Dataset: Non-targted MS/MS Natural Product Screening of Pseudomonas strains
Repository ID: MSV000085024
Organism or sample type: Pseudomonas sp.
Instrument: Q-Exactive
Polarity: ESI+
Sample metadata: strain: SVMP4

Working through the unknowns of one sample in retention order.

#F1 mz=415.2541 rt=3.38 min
	m=87.0448 h=5 [C4H7O2+]
	m=89.0603 h=100 [C4H9O2+]
	m=131.0695 h=3
	m=133.0861 h=53 [C6H13O3+]
	m=153.8310 h=3
	m=177.1117 h=13
	m=307.3044 h=5
	m=307.3522 h=9
	m=344.4082 h=3
	m=400.8278 h=3
-> [M+H]+ of C18H38O10; best candidate, uncertain: Nonaethylene glycol, OCCOCCOCCOCCOCCOCCOCCOCCOCCO. A better scan would help confirm this. Estimated probability 0.62.
Candidates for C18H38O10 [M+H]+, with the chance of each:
- 0.62 Nonaethylene glycol, OCCOCCOCCOCCOCCOCCOCCOCCOCCO
- 0.38 other

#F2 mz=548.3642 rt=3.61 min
	m=87.0445 h=11 [C4H7O2+]
	m=89.0603 h=100 [C4H9O2+]
	m=133.0860 h=82 [C6H13O3+]
	m=177.1118 h=22 [C8H17O4+]
	m=307.3430 h=8
	m=307.3729 h=12
	m=470.7755 h=5
	m=500.4832 h=5
	m=503.3050 h=17
	m=548.3608 h=13 [C24H54NO12+ (precursor)]
-> C24H54NO12+; most likely C24H50O12 as [M+NH4]+. No structure assigned. Class: Organooxygen compounds. A better scan would help confirm this. Estimated probability 0.73.
Candidates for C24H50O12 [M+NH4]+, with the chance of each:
- 0.12 CCOCCOCCOCCOCCOCCOCCOCCOCCOCCOCCOCCO (in silico)
- 0.88 other

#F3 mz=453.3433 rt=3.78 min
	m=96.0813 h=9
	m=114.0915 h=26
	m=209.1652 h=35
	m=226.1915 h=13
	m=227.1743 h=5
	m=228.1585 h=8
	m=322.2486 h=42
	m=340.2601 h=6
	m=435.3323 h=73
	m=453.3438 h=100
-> Ion formula C24H45N4O4+; adduct and structure open.

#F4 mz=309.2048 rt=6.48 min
	m=95.0860 h=83 [C7H11+]
	m=99.0809 h=20 [C6H11O+]
	m=123.0806 h=21 [C8H11O+]
	m=130.0653 h=4
	m=141.0911 h=9 [C8H13O2+]
	m=159.1017 h=17 [C8H15O3+]
	m=183.1017 h=9 [C10H15O3+]
	m=223.1331 h=7 [C13H19O3+ loss of C5H10O]
	m=291.1952 h=5
	m=309.2060 h=100 [C18H29O4+ (precursor)]
-> Best ion formula, uncertain: C18H29O4+. The call may need more than this one scan. Estimated probability 0.66.

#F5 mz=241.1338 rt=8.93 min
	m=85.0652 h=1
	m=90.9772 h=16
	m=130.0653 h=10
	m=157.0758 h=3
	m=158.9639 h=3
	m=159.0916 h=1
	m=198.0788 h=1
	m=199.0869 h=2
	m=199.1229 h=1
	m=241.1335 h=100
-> Best ion formula, uncertain: C15H17N2O+.
